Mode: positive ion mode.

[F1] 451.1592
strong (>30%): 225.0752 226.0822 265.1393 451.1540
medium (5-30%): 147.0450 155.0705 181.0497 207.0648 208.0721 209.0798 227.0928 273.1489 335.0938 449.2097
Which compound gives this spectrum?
Possibly a dimer of the ion at 226.0822. Ranked ion formulas (unconfirmed): C21H22F3N4O4+, score 0.12. By mass alone: 155.0705 C8H11O3+. It comes off at 179 s.

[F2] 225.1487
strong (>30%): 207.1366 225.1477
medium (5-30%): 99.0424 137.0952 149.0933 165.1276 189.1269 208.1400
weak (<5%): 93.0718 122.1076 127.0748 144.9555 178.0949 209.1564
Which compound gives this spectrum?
Ion formula C13H21O3+; adduct and structure open. A better scan would help confirm this. It comes off at 180 s.

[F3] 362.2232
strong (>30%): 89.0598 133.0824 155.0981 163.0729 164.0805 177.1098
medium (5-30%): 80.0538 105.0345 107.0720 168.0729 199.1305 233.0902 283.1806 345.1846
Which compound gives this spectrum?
By mass alone: 89.0598 C4H9O2+. It comes off at 181 s.

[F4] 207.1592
strong (>30%): 89.0599 [C4H9O2+] 145.1252 151.0954 [C6H15O4+ (loss of C4H8)]
medium (5-30%): 83.0825 101.0951 [C6H13O+] 105.0340 107.0468 124.0862 133.0835 143.1062 [C8H15O2+ (loss of C2H8O2)] 148.0876 149.0944 165.1107 194.0562
What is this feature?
Tentatively Triethylene glycol monobutyl ether, CCCCOCCOCCOCCO (C10H22O4, [M+H]+). It comes off at 182 s.
Candidates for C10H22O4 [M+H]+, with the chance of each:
Triethylene glycol monobutyl ether, CCCCOCCOCCOCCO 0.58
something else 0.42

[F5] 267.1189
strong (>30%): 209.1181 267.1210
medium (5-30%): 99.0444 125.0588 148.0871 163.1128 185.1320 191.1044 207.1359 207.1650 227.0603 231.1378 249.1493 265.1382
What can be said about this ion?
Tentative composition C12H20NaO5+. A better scan would help confirm this. It comes off at 182 s.

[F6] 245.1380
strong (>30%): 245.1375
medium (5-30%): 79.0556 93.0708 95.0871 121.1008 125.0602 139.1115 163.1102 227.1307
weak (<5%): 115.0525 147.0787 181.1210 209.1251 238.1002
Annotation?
Tentative composition C12H21O5+. It comes off at 184 s.

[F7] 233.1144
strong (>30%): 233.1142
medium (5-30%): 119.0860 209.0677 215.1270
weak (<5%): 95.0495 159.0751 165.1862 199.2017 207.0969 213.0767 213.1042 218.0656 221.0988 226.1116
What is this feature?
Tentative composition C12H18NaO3+. A better scan would help confirm this. It comes off at 185 s.

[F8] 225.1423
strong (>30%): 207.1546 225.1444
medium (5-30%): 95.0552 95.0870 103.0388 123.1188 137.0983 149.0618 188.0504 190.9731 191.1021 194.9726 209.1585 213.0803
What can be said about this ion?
Unknown. It comes off at 185 s.

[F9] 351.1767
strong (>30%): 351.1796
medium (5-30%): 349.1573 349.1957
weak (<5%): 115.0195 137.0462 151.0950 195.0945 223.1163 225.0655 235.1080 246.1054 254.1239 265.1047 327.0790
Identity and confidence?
Tentative composition C17H28NaO6+. A better scan would help confirm this. It comes off at 185 s.

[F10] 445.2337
strong (>30%): 250.1448 [C14H20NO3+] 267.1664 445.2335 [C24H33N2O6+ (precursor)]
medium (5-30%): 137.0610 149.0607 179.0694 [C10H11O3+] 205.1283 209.1194 [C15H15N+•] 233.0826 [C16H11NO+•] 235.0932 [C8H15N2O6+] 249.1584 [C14H21N2O2+] 251.1472 268.1687 383.1734 [C22H25NO5+•]
Identity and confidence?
C24H33N2O6+; most likely C24H32N2O6 as [M+H]+. No structure assigned. It comes off at 186 s.
Candidates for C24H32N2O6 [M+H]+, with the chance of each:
JBIR-94, COc1cc(CCC(=O)NCCCCNC(=O)CCc2ccc(O)c(OC)c2)ccc1O 0.38
something else 0.62

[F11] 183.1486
strong (>30%): 156.1384 [C9H18NO+ (loss of HCN)] 183.1483 [C10H19N2O+ (precursor)]
medium (5-30%): 141.9572 157.1489
weak (<5%): 85.0647 [C5H9O+ (loss of C5H10N2)] 87.0825 95.0475 99.0843 107.0861 133.0440 137.1278 155.1146 165.0909 181.0729
Annotation?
C10H19N2O+; most likely C10H18N2O as [M+H]+. No structure assigned. A better scan would help confirm this. It comes off at 186 s.

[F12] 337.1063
strong (>30%): 337.1044 [C18H18NaO5+ (precursor)]
medium (5-30%): 145.0860 [C7H13O3+] 230.0706 [C15H11NaO+•]
weak (<5%): 105.0328 [C7H5O+] 127.0789 160.9886 179.0023 191.0704 [C11H11O3+] 215.0232 237.0839 279.6913 301.1628 335.1466 335.1822
Which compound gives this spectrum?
Tentative composition C18H18NaO5+. A better scan would help confirm this. It comes off at 187 s.

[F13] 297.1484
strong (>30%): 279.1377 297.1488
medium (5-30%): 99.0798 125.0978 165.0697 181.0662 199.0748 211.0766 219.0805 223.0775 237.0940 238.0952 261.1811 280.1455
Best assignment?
Ion formula C19H21O3+; adduct and structure open. It comes off at 190 s.

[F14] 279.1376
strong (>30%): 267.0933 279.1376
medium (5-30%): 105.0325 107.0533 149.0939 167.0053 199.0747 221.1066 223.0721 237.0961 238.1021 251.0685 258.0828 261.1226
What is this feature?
Ion formula C19H19O2+; adduct and structure open. A better scan would help confirm this. Much of the strong signal is not assigned to this ion. It comes off at 190 s.

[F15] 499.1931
strong (>30%): 151.0385 [C8H7O3+] 185.0812 [C9H13O4+] 289.1413 [C15H22NaO4+] 499.1947 [C25H32NaO9+ (precursor)]
medium (5-30%): 151.0112 153.0546 [C8H9O3+] 169.0446 184.0713 199.0609 [C9H11O5+] 233.0745 237.0846 295.0851 313.0927 [C14H17O8+] 497.2480
Annotation?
Tentative composition C25H32NaO9+. This ion alone may not settle the call. It comes off at 190 s.

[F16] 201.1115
strong (>30%): 141.0901 [C8H13O2+ (loss of C2H4O2)] 201.1116 [C10H17O4+ (precursor)]
medium (5-30%): 81.0660 95.0839 98.0627 113.0933 123.0798 [C8H11O+ (loss of C2H6O3)] 124.0262 137.1372 141.0637 142.0975 154.0606 159.0983 179.0644
Which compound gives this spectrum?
Tentative composition C10H17O4+. It comes off at 191 s.

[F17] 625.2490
strong (>30%): 181.0497 [C9H9O4+]
medium (5-30%): 182.0527 199.0582 265.1435 [C15H21O4+] 325.0959 343.1024 [C15H19O9+] 622.0248
weak (<5%): 200.0644 247.1349 337.1125 344.1037 435.0895 455.1971 623.3134
What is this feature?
[M+H]+ of C30H40O14; a weak lead is COc1cc(C(=O)OCC2OC(OC3CC4(C)COC(C)(C3)C4(O)C=CC(C)=CC(=O)O)C(O)C(O)C2O)cc(OC)c1O or something close to it. It comes off at 191 s.
Candidates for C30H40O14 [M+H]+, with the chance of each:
COc1cc(C(=O)OCC2OC(OC3CC4(C)COC(C)(C3)C4(O)C=CC(C)=CC(=O)O)C(O)C(O)C2O)cc(OC)c1O 0.64
something else 0.36

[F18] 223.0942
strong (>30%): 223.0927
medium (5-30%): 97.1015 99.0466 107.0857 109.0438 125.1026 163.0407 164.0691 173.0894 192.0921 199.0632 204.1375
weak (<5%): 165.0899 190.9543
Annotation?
Tentative composition C10H16NaO4+. A better scan would help confirm this. It comes off at 192 s.

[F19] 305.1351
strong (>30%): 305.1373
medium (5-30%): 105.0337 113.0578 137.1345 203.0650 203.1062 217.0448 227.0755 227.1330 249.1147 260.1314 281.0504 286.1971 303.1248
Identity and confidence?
Tentative composition C15H22NaO5+. A better scan would help confirm this. It comes off at 192 s.

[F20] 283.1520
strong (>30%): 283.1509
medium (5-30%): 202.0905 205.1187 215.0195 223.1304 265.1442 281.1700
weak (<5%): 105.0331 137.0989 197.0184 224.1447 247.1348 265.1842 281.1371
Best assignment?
Precursor loses C2H4O2 to 223.1304. It comes off at 193 s.

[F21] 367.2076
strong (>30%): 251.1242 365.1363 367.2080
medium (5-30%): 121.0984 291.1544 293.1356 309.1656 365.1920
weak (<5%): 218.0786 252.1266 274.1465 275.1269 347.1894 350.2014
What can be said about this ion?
Tentative composition C18H32NaO6+. A better scan would help confirm this. It comes off at 195 s.

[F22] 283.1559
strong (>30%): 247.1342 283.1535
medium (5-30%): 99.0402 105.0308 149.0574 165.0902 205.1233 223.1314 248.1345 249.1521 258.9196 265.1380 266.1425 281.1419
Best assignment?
Tentative composition C15H23O5+. A better scan would help confirm this. It comes off at 195 s.

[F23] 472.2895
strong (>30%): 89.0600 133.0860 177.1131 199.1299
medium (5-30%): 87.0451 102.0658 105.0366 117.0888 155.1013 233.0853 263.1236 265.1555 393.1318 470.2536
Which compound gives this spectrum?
Tentative composition C24H42NO8+. A better scan would help confirm this. It comes off at 195 s.

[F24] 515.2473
strong (>30%): 133.0999 137.0949 191.1437 [C13H19O+] 209.1530 [C13H21O2+] 211.1675
medium (5-30%): 127.0395 [C6H7O3+] 145.0488 [C6H9O4+] 149.1345 163.0606 [C6H11O5+] 192.1452 210.1571 289.1019 305.1369 [C17H21O5+] 307.0991
What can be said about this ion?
Ion formula C25H39O11+; adduct and structure open. A better scan would help confirm this. It comes off at 196 s.

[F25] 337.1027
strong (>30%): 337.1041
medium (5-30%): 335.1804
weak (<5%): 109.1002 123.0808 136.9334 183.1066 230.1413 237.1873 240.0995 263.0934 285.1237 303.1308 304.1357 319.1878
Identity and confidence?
Tentative composition C18H18NaO5+. A better scan would help confirm this. It comes off at 196 s.

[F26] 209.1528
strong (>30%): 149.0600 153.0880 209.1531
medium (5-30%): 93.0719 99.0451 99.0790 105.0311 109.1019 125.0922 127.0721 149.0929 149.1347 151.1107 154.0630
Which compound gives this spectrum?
Tentative composition C13H21O2+. Much of the strong signal is not assigned to this ion. It comes off at 200 s.

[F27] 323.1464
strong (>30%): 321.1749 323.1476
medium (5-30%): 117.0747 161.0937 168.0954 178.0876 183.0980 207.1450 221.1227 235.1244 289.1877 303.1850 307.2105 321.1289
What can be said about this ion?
Tentative composition C15H24NaO6+. This spectrum alone may not be enough to confirm it. It comes off at 201 s.

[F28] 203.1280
strong (>30%): 139.1112 [C9H15O+ (loss of CH2O2 + H2O)] 203.1279 [C10H19O4+ (precursor)]
medium (5-30%): 91.8755 93.0710 97.0668 121.1001 [C9H13+ (loss of CH6O4)] 140.1147 157.1187 184.1429 185.1163 [C10H17O3+ (loss of H2O)]
weak (<5%): 97.1007 [C7H13+] 122.1114 190.0195 193.0786
What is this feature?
C10H19O4+; most likely C10H18O4 as [M+H]+. No structure assigned. It comes off at 202 s.

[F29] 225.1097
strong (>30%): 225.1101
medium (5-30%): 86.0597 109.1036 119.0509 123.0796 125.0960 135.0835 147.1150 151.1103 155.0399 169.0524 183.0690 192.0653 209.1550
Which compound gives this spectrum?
Ion formula C10H18NaO4+; adduct and structure open. This ion alone may not settle the call. It comes off at 203 s.

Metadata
Organism: Homo sapiens
Instrument: maXis
Preparation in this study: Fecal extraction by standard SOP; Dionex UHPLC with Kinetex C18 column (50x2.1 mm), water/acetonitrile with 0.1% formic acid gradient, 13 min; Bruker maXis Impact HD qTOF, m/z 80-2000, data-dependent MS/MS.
Material: feces
Study: Danone fermentation study
